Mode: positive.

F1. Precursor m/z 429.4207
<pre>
72.081   22% C4H10N+
140.144   38% C9H18N+
344.332   5% C24H42N+ (loss of C5H11N)
429.421   100% C29H53N2+ (precursor)
</pre>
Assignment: Tentatively CC(C)=CCNCCCCN(CC=C(C)C)CC1C(C)=CCC2C(C)(C)CCCC12C (C29H52N2, [M+H]+). A better scan would help confirm this. Elutes at 476 s.
Ranked candidates for C29H52N2 [M+H]+: CC(C)=CCNCCCCN(CC=C(C)C)CC1C(C)=CCC2C(C)(C)CCCC12C 67% | other 33%

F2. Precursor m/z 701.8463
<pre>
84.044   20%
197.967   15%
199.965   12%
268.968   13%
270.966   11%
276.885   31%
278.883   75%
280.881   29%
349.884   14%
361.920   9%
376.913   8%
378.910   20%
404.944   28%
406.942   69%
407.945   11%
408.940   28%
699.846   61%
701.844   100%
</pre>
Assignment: Small ions: 84.044 C4H6NO+. Elutes at 459 s.

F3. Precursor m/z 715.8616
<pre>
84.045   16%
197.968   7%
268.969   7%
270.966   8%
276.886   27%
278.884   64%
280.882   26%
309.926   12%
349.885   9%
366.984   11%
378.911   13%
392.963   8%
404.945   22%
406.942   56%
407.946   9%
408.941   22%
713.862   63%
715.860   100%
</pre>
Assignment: Small ions: 84.045 C4H6NO+. Elutes at 468 s.

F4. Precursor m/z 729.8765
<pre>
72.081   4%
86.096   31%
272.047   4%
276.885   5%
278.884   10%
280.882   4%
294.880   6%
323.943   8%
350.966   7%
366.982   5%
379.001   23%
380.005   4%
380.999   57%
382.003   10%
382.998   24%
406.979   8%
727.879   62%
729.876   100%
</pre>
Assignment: Small ions: 86.096 C5H12N+, 72.081 C4H10N+. Elutes at 470 s.

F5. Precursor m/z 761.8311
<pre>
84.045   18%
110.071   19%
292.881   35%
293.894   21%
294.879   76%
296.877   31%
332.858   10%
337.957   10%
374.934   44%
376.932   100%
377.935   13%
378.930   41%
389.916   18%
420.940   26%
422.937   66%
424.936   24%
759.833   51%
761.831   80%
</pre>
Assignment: Small ions: 110.071 C5H8N3+, 84.045 C4H6NO+. Elutes at 465 s.

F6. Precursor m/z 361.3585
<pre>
72.081   13% C4H10N+
79.054   3% C6H7+
81.070   10% C6H9+
93.070   6% C7H9+
95.085   8% C7H11+
107.086   6% C8H11+
109.102   8% C8H13+
110.072   11%
112.086   3%
121.102   5% C9H13+
123.117   4% C9H15+
135.117   6% C10H15+
149.133   8% C11H17+
361.358   100% C24H45N2+ (precursor)
</pre>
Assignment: Ion C24H45N2+, likely [M+H]+ of C24H44N2; structure open. Elutes at 476 s.

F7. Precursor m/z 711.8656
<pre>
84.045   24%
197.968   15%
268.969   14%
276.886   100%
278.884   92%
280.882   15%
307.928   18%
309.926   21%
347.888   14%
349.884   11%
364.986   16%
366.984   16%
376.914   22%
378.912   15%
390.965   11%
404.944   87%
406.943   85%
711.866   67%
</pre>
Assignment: Small ions: 84.045 C4H6NO+. Elutes at 467 s.

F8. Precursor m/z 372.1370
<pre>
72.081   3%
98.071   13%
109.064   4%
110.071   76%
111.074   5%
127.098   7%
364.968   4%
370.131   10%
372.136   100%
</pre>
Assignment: Small ions: 127.098 C5H11N4+, 110.071 C5H8N3+. Elutes at 484 s.

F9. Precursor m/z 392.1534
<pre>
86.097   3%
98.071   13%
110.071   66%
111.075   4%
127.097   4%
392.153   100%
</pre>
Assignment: Small ions: 127.097 C5H11N4+, 110.071 C5H8N3+, 86.097 C5H12N+. Elutes at 484 s.

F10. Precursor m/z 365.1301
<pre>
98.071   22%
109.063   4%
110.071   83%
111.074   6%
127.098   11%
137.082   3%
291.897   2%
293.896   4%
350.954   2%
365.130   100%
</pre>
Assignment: Candidate ion formulas, none certain: C12H21N4O9+ (66% of fragment height). Elutes at 482 s.

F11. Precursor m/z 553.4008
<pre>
286.217   4% C19H28NO+
535.388   11% C34H51N2O3+ (loss of H2O)
536.394   4%
553.400   100% C34H53N2O4+ (precursor)
</pre>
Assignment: Tentative composition C34H53N2O4+. Elutes at 483 s.

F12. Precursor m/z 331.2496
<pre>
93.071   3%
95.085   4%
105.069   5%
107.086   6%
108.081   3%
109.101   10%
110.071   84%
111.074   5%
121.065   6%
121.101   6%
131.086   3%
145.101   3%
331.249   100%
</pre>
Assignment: Candidate ion formulas, none certain: C19H31N4O+ (83% of fragment height). The first would be C19H30N4O as [M+H]+. Under C19H31N4O+: fragments: 121.101 C9H13+, 121.065 C8H9O+, 110.071 C5H8N3+, 109.101 C8H13+, 107.086 C8H11+, 105.069 C8H9+, 95.085 C7H11+. Elutes at 463 s.

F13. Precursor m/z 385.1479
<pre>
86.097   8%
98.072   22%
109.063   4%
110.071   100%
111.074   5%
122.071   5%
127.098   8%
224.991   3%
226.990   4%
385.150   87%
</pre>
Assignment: Small ions: 110.071 C5H8N3+, 86.097 C5H12N+. Elutes at 484 s.

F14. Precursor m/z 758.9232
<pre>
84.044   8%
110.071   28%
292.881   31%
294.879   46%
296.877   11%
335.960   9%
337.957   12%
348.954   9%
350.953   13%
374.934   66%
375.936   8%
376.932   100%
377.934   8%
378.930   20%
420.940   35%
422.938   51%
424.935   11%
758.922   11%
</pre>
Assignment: Small ions: 84.044 C4H6NO+. Elutes at 465 s.

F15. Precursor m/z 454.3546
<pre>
95.086   6% C7H11+
107.086   4% C8H11+
109.101   6% C8H13+
110.071   7% C5H8N3+
121.102   4%
164.093   100% C7H10N5+
165.095   8%
454.355   93% C27H44N5O+ (precursor)
</pre>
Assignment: Tentative composition C27H44N5O+. Elutes at 479 s.
Ranked candidates: agelisamine A, CN=c1ncn(C)c2ncn(CC=C(C)CCC3(C)C(C)CCC4(O)C3CCCC4(C)C)c12 as [M+H]+ 25% | CC(=CCn1cnc2c1c(=N)[n+](C)cn2C)CCC1(C)C(C)CCC2(O)C1CCCC2(C)C as [M]+ 17% | other 58%

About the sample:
Sample origin: Iotrochota (sponge)
Method: C18 reversed phase, positive ESI, Bruker ImpactII Qq-TOF
Extract: dichloromethane-methanol (1:1)
Material: frozen sponge tissue
Setting: Solomon Islands
Data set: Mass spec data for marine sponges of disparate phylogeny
Tags: Marine sponge, Natural products
Repository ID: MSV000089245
